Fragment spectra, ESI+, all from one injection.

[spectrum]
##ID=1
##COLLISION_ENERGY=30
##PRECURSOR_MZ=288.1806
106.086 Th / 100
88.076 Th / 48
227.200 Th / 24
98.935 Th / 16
Ion formula C14H26NO5+; adduct and structure open. A better scan would help confirm this. (p = 0.96) The spectrum may be mixed. Eluted at 552 s.
Annotated peaks: 88.076 C4H10NO+ | 106.086 C4H12NO2+

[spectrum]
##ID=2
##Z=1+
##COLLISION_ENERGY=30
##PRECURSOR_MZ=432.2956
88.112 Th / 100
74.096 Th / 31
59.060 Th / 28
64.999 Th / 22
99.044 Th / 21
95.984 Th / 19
Low-mass fragments fit 99.044 C5H7O2+, 88.112 C5H14N+, 74.096 C4H12N+. Tentative formulas, best first: C22H42NO7+ (score 0.63, explains 71%). The spectrum may be mixed. Eluted at 550 s.

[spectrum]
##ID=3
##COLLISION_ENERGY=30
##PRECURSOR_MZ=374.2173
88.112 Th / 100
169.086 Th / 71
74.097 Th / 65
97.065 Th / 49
Ion formula probably C18H32NO7+. (p = 0.62) The spectrum may be mixed. Eluted at 552 s.
Annotated peaks: 74.097 C4H12N+ | 88.112 C5H14N+ | 97.065 C6H9O+ | 169.086 C9H13O3+

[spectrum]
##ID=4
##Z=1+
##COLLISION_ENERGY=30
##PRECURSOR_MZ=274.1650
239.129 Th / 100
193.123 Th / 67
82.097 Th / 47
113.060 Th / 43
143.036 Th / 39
Ion formula probably C13H24NO5+. A better scan would help confirm this. Eluted at 551 s.

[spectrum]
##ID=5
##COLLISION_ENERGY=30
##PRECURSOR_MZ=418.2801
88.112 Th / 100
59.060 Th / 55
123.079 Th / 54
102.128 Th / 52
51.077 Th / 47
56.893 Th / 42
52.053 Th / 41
Ion formula probably C21H40NO7+. A better scan would help confirm this. The spectrum may be mixed. Eluted at 550 s.

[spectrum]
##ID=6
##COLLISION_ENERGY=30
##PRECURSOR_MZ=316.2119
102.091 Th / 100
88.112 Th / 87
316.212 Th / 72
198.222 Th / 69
Ion formula probably C16H30NO5+. (p = 0.88) The spectrum may be mixed. Eluted at 550 s.
Annotated peaks: 88.112 C5H14N+ | 102.091 C5H12NO+ | 198.222 C13H28N+ | 316.212 C16H30NO5+ precursor

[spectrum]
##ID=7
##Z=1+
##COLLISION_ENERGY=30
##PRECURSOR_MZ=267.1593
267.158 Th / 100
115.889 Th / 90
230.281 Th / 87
Ion formula probably C15H23O4+. A better scan would help confirm this. Eluted at 551 s.

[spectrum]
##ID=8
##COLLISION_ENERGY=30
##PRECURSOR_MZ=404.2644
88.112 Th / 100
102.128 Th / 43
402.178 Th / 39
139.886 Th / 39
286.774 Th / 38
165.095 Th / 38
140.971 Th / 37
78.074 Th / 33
Ion formula probably C20H38NO7+. A better scan would help confirm this. Much of the strong signal is not assigned to this ion. Eluted at 552 s.

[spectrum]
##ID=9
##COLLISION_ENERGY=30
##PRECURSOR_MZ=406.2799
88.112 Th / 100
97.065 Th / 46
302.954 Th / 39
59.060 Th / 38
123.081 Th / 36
Ion formula C20H40NO7+; adduct and structure open. A better scan would help confirm this. (p = 0.96) The spectrum may be mixed. Eluted at 552 s.
Annotated peaks: 88.112 C5H14N+ | 97.065 C6H9O+

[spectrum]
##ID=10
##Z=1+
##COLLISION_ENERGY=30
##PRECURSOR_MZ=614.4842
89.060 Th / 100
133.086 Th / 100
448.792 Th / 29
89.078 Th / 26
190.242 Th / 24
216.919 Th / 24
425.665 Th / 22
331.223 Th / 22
Ion formula probably C31H68NO10+. (p = 0.56). Eluted at 553 s.
Annotated peaks: 89.060 C4H9O2+ | 133.086 C6H13O3+
Ranked candidates for C31H64O10 [M+NH4]+: CCCCCCCCCCCCCOCCOCCOCCOCCOCCOCCOCCOCCOCCO, p=0.16 | not listed, p=0.84

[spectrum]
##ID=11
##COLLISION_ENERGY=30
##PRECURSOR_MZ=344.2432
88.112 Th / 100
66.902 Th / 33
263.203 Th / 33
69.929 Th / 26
Ion formula probably C18H34NO5+. (p = 0.65) The spectrum may be mixed. Eluted at 553 s.
Annotated peaks: 88.112 C5H14N+

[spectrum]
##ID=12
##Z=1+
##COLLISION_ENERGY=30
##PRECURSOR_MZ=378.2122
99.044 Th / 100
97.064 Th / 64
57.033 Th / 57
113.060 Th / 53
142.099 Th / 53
Ion C17H32NO8+, likely [M+NH4]+ of C17H28O8; structure open. A better scan would help confirm this. (p = 0.86). Eluted at 553 s.
Annotated peaks: 57.033 C3H5O+ | 97.064 C6H9O+ | 99.044 C5H7O2+ | 113.060 C6H9O2+
Ranked candidates for C17H28O8 [M+NH4]+: C(OCC(COCC1CO1)(COCC1CO1)COCC1CO1)C1CO1, p=0.34 | CCC(=O)OCC(COC(=O)CC)(COC(=O)CC)COC(=O)CC, p=0.05 | not listed, p=0.61

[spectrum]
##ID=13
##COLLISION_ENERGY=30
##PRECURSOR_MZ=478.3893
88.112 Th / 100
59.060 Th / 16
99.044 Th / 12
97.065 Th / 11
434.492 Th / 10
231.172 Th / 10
Ion formula probably C29H52NO4+. (p = 0.76) The spectrum may be mixed. Eluted at 551 s.
Annotated peaks: 88.112 C5H14N+ | 97.065 C6H9O+ | 99.044 C5H7O2+

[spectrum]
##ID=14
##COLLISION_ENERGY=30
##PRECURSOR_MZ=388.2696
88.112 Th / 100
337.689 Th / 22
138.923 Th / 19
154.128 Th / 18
Ion formula probably C20H38NO6+. This ion alone may not settle the call. (p = 0.71) The spectrum may be mixed. Eluted at 550 s.
Annotated peaks: 88.112 C5H14N+

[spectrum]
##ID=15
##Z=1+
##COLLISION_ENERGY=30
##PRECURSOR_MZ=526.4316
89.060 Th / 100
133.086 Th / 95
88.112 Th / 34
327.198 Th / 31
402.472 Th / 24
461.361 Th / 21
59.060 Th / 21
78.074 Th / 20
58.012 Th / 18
Ion formula C27H60NO8+; adduct and structure open. A better scan would help confirm this. (p = 0.92) The spectrum may be mixed. Eluted at 552 s.

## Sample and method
Source: Caenorhabditis elegans
MS platform: Thermo Orbitrap ID-X Tribrid
Sample metadata: material: whole worms (day 1 adults); medium: NGM plates with OP50, 51 mM NaCl; method: positive mode lipidomics, C18; genotype: osm-8(dr170) mutant; time: day 1 adult; sample source: C.Elegans tissue
Dataset: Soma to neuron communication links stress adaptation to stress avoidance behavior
